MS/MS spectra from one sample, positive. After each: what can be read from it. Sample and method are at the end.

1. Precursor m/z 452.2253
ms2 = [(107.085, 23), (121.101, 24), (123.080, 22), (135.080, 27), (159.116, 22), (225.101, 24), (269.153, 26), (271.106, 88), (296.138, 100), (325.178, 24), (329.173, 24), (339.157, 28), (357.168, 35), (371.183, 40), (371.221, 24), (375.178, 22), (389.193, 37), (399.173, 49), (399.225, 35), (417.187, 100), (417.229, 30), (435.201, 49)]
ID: Tentative composition C23H34NO8+. Elutes at 7.0 min.
Annotated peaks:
- 435.201: C23H31O8+ (NH3 lost)
- 399.225: C20H33NO7+•
- 389.193: C22H29O6+ (CH5NO2 lost)
- 375.178: C21H27O6+ (C2H7NO2 lost)
- 371.183: C22H27O5+ (CH7NO3 lost)
- 357.168: C21H25O5+ (C2H9NO3 lost)
- 339.157: C21H23O4+
- 329.173: C20H25O4+
- 325.178: C21H25O3+
- 269.153: C18H21O2+
- 159.116: C12H15+
- 135.080: C9H11O+
- 123.080: C8H11O+
- 121.101: C9H13+
- 107.085: C8H11+

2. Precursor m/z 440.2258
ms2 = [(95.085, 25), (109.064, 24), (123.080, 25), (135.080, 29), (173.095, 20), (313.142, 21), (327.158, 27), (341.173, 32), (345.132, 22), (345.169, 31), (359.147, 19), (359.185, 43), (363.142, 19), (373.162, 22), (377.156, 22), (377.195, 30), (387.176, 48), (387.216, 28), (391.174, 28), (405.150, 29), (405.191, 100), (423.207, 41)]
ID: Likely formula C22H30O8 ([M+NH4]+, ion C22H34NO8+). Elutes at 7.1 min.
Annotated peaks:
- 391.174: C21H27O7+ (CH7NO lost)
- 377.195: C21H29O6+ (CH5NO2 lost)
- 373.162: C21H25O6+ (CH9NO2 lost)
- 363.142: C19H23O7+ (C3H11NO lost)
- 359.185: C21H27O5+ (CH7NO3 lost)
- 359.147: C20H23O6+ (C2H11NO2 lost)
- 345.169: C20H25O5+ (C2H9NO3 lost)
- 345.132: C19H21O6+ (C3H13NO2 lost)
- 341.173: C21H25O4+ (CH9NO4 lost)
- 327.158: C20H23O4+
- 313.142: C19H21O4+
- 173.095: C12H13O+
- 135.080: C9H11O+
- 123.080: C8H11O+
- 109.064: C7H9O+
- 95.085: C7H11+

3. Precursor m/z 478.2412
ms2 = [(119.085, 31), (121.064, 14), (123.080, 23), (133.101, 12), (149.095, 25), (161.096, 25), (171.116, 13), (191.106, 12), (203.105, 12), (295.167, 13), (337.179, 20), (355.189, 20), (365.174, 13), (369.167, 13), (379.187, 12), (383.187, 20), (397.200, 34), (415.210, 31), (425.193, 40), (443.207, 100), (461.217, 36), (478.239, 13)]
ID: Likely formula C25H32O8 ([M+NH4]+, ion C25H36NO8+). Elutes at 7.1 min.
Annotated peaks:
- 478.239: C25H36NO8+ (precursor)
- 425.193: C25H29O6+ (2 H2O + NH3 lost)
- 415.210: C24H31O6+ (CH5NO2 lost)
- 397.200: C24H29O5+ (CH7NO3 lost)
- 365.174: C23H25O4+
- 355.189: C22H27O4+
- 337.179: C22H25O3+
- 295.167: C20H23O2+
- 203.105: C13H15O2+
- 191.106: C12H15O2+
- 171.116: C13H15+
- 161.096: C11H13O+
- 149.095: C10H13O+
- 133.101: C10H13+
- 123.080: C8H11O+
- 121.064: C8H9O+
- 119.085: C9H11+

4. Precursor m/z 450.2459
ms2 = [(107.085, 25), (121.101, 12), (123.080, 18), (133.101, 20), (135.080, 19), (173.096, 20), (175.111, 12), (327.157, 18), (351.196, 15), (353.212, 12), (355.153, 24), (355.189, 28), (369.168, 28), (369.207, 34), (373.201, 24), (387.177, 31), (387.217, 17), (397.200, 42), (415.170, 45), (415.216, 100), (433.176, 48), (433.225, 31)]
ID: Likely formula C24H32O7 ([M+NH4]+, ion C24H36NO7+). Elutes at 7.1 min.

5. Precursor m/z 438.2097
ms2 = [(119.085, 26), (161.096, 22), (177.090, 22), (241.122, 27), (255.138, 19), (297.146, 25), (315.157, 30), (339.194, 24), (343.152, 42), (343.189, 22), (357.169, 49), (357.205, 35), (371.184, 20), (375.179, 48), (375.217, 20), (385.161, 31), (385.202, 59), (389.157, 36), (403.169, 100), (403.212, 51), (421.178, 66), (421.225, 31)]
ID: Likely formula C22H28O8 ([M+NH4]+, ion C22H32NO8+). Elutes at 7.1 min.
Annotated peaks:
- 389.157: C21H25O7+ (CH7NO lost)
- 375.179: C21H27O6+ (CH5NO2 lost)
- 357.169: C21H25O5+ (CH7NO3 lost)
- 343.189: C21H27O4+ (CH5NO4 lost)
- 343.152: C20H23O5+ (C2H9NO3 lost)
- 315.157: C19H23O4+
- 297.146: C19H21O3+
- 241.122: C16H17O2+
- 177.090: C11H13O2+
- 161.096: C11H13O+
- 119.085: C9H11+

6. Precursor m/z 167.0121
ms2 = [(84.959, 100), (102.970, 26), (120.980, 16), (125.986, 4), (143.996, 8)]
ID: Reads as inorganic or metal-containing ion. Elutes at 7.2 min.

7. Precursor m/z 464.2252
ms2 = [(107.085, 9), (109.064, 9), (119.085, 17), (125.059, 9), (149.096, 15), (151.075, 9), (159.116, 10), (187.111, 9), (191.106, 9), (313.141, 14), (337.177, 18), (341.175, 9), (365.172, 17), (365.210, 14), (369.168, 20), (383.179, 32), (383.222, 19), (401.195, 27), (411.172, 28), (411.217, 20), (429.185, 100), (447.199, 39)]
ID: Likely formula C24H30O8 ([M+NH4]+, ion C24H34NO8+). Elutes at 7.2 min.

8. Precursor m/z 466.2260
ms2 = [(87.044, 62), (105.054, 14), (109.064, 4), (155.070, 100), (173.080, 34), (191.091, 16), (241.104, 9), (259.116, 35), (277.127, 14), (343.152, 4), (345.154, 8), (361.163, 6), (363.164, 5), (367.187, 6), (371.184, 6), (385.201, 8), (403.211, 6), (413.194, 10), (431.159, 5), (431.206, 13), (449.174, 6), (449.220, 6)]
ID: Likely CC(O)CC(=O)OC(C)CC(=O)OC(C)CC(=O)OC(C)CC(=O)OC(C)CC(=O)O (C20H32O11, [M+NH4]+). Likely class: Carboxylic acids and derivatives. Elutes at 7.2 min.
Candidates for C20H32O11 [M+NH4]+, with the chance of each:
- CC(O)CC(=O)OC(C)CC(=O)OC(C)CC(=O)OC(C)CC(=O)OC(C)CC(=O)O (71%)
- none of these (29%)
Annotated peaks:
- 363.164: C16H27O9+
- 345.154: C16H25O8+
- 277.127: C12H21O7+
- 259.116: C12H19O6+
- 191.091: C8H15O5+
- 173.080: C8H13O4+
- 155.070: C8H11O3+
- 109.064: C7H9O+
- 105.054: C4H9O3+
- 87.044: C4H7O2+

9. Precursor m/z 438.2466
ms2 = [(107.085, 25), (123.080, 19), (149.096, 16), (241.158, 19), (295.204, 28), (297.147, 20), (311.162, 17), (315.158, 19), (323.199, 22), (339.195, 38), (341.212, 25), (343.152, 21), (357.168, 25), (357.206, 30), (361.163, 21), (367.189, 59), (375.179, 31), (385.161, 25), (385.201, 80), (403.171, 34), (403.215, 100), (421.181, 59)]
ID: Likely formula C23H32O7 ([M+NH4]+, ion C23H36NO7+). Elutes at 7.3 min.
Annotated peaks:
- 375.179: C21H27O6+ (C2H9NO lost)
- 367.189: C23H27O4+ (H9NO3 lost)
- 361.163: C20H25O6+ (C3H11NO lost)
- 357.168: C21H25O5+ (C2H11NO2 lost)
- 343.152: C20H23O5+ (C3H13NO2 lost)
- 339.195: C22H27O3+ (CH9NO4 lost)
- 323.199: C22H27O2+
- 311.162: C20H23O3+
- 295.204: C21H27O+
- 241.158: C17H21O+
- 149.096: C10H13O+
- 123.080: C8H11O+
- 107.085: C8H11+

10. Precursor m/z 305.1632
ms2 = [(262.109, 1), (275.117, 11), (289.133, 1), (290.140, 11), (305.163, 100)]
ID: Likely formula C20H20N2O ([M+H]+, ion C20H21N2O+). Elutes at 7.3 min.
Candidates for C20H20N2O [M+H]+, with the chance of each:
- Cc1coc2c3ccc4c(c3c3[nH]cnc3c12)CCCC4(C)C (12%)
- none of these (88%)
Annotated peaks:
- 305.163: C20H21N2O+ (precursor)
- 290.140: C19H18N2O+•
- 289.133: C19H17N2O+ (CH4 lost)
- 275.117: C18H15N2O+ (C2H6 lost)

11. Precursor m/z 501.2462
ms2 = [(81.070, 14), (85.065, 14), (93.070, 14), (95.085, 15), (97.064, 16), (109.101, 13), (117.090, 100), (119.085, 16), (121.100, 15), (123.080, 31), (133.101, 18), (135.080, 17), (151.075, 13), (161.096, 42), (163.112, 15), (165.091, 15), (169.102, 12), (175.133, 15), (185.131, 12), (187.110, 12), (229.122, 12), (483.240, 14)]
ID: Composition C28H37O8+; not identified further. A better scan would help confirm this. Elutes at 7.6 min.
Annotated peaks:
- 229.122: C15H17O2+
- 187.110: C13H15O+
- 185.131: C14H17+
- 175.133: C9H19O3+
- 165.091: C10H13O2+
- 163.112: C11H15O+
- 161.096: C11H13O+
- 151.075: C9H11O2+
- 135.080: C9H11O+
- 133.101: C10H13+
- 123.080: C8H11O+
- 121.100: C9H13+
- 119.085: C9H11+
- 117.090: C6H13O2+
- 109.101: C8H13+
- 97.064: C6H9O+
- 95.085: C7H11+
- 93.070: C7H9+
- 85.065: C5H9O+
- 81.070: C6H9+

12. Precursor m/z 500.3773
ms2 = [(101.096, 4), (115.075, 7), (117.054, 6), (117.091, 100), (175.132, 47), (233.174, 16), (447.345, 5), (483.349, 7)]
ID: Likely PPG (8), CC(O)COC(C)COC(C)COC(C)COC(C)COC(C)COC(C)COC(C)CO (C24H50O9, [M+NH4]+). Likely class: Organooxygen compounds. Elutes at 7.7 min.
Candidates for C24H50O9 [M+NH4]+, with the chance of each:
- PPG (8), CC(O)COC(C)COC(C)COC(C)COC(C)COC(C)COC(C)COC(C)CO (75%)
- OCCCOCCCOCCCOCCCOCCCOCCCOCCCOCCCO (5%)
- CC(O)COC(C)COC(C)COC(C)COCC(C)OCC(C)OCC(C)OCC(C)O (4%)
- none of these (16%)
Annotated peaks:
- 483.349: C24H51O9+ (NH3 lost)
- 233.174: C12H25O4+
- 175.132: C9H19O3+
- 117.091: C6H13O2+
- 117.054: C5H9O3+
- 115.075: C6H11O2+
- 101.096: C6H13O+

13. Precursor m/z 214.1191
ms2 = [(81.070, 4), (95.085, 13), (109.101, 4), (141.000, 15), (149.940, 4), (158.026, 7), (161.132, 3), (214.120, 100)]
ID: Composition C12H17NNaO+; not identified further. This ion alone may not settle the call. Elutes at 7.7 min.

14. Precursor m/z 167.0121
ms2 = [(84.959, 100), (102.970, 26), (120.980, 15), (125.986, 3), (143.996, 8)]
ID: Reads as inorganic or metal-containing ion. Elutes at 7.9 min.

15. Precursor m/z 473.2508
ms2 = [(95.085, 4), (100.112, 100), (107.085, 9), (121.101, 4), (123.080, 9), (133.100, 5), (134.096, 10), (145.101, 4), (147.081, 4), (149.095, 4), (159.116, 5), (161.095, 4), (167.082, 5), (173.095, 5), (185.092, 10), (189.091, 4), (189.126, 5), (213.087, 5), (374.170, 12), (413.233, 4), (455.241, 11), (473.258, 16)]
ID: Composition C27H37O7+; not identified further. A better scan would help confirm this. Some main peaks are unassigned, so the spectrum may be mixed. Elutes at 8.0 min.

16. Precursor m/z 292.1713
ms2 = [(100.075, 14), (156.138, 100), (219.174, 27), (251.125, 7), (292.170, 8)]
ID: By mass alone: 156.138 C9H18NO+, 100.075 C5H10NO+. Tentative formulas, best first: C17H26NOS+ (score 0.40, explains 64%). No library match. Elutes at 8.0 min.

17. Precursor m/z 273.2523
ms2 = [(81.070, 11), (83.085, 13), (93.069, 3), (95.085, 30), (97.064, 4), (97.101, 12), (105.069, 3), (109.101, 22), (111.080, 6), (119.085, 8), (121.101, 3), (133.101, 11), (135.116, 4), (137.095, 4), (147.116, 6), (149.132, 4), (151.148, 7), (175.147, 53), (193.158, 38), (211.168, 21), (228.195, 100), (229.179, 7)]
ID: Tentative composition C15H33N2O2+. This ion alone may not settle the call. Elutes at 8.2 min.
Annotated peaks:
- 228.195: C13H26NO2+ (C2H7N lost)
- 147.116: C11H15+
- 137.095: C9H13O+
- 135.116: C10H15+
- 133.101: C10H13+
- 119.085: C9H11+
- 111.080: C7H11O+
- 109.101: C8H13+
- 97.101: C7H13+
- 97.064: C6H9O+
- 95.085: C7H11+
- 83.085: C6H11+
- 81.070: C6H9+

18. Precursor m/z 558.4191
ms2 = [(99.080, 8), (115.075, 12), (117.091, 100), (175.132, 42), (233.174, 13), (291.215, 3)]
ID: Tentatively PPG (9), CC(O)COC(C)COC(C)COC(C)COC(C)COC(C)COC(C)COC(C)COC(C)CO (C27H56O10, [M+NH4]+). Likely class: Organooxygen compounds. Elutes at 8.3 min.
Candidates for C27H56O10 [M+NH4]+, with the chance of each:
- PPG (9), CC(O)COC(C)COC(C)COC(C)COC(C)COC(C)COC(C)COC(C)COC(C)CO (66%)
- none of these (34%)
Annotated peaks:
- 233.174: C12H25O4+
- 175.132: C9H19O3+
- 117.091: C6H13O2+
- 115.075: C6H11O2+
- 99.080: C6H11O+

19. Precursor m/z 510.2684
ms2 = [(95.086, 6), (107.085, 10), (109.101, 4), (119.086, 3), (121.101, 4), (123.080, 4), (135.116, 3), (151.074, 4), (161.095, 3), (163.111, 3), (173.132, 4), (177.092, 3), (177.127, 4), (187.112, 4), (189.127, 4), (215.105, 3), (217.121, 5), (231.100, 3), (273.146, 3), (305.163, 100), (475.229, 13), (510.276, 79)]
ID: By mass alone: 107.085 C8H11+, 95.086 C7H11+. No confident formula. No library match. Elutes at 8.3 min.

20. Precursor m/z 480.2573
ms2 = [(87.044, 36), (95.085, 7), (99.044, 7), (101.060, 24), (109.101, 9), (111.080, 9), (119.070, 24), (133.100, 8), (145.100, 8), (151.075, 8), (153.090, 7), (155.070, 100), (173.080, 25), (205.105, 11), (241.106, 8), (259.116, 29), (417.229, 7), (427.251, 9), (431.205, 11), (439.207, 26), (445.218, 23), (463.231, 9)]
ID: Tentative composition C25H38NO8+. A better scan would help confirm this. Elutes at 8.5 min.
Annotated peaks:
- 463.231: C25H35O8+ (NH3 lost)
- 431.205: C24H31O7+ (CH7NO lost)
- 259.116: C12H19O6+
- 241.106: C12H17O5+
- 205.105: C9H17O5+
- 173.080: C8H13O4+
- 155.070: C8H11O3+
- 153.090: C9H13O2+
- 151.075: C9H11O2+
- 145.100: C11H13+
- 133.100: C10H13+
- 119.070: C5H11O3+
- 111.080: C7H11O+
- 109.101: C8H13+
- 101.060: C5H9O2+
- 99.044: C5H7O2+
- 95.085: C7H11+
- 87.044: C4H7O2+

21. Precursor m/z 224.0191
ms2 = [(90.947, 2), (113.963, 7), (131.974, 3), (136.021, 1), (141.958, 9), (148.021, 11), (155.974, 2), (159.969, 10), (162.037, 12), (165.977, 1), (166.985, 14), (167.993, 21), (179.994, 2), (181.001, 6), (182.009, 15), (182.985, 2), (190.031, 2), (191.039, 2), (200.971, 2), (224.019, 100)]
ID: Likely 1-(1,3-benzothiazol-2-ylsulfanyl)propan-2-one, CC(=O)CSc1nc2ccccc2s1 (C10H9NOS2, [M+H]+). Likely class: Benzothiazoles. Elutes at 8.5 min.
Candidates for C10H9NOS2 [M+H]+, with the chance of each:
- 1-(1,3-benzothiazol-2-ylsulfanyl)propan-2-one, CC(=O)CSc1nc2ccccc2s1 (74%)
- none of these (26%)
Annotated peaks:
- 224.019: C10H10NOS2+ (precursor)
- 191.039: C10H9NOS+•
- 190.031: C10H8NOS+ (H2S lost)
- 182.009: C8H8NS2+ (C2H2O lost)
- 181.001: C8H7NS2+•
- 179.994: C8H6NS2+ (C2H4O lost)
- 167.993: C7H6NS2+ (C3H4O lost)
- 166.985: C7H5NS2+•
- 162.037: C9H8NS+ (CH2OS lost)
- 148.021: C8H6NS+ (C2H4OS lost)
- 136.021: C7H6NS+ (C3H4OS lost)

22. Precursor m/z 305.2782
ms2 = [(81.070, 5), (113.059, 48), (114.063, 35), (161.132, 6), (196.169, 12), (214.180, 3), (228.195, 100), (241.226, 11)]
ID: No confident formula. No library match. Elutes at 8.5 min.

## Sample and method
Source given for the study: environmental samples
Instrument: Q Exactive
Extract: solid phase extraction (PPL), methanol
Method: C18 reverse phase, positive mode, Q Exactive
Material: soil dissolved organic matter
Setting: Amazon rain-forest soil
Study: Soil DOM
Keywords: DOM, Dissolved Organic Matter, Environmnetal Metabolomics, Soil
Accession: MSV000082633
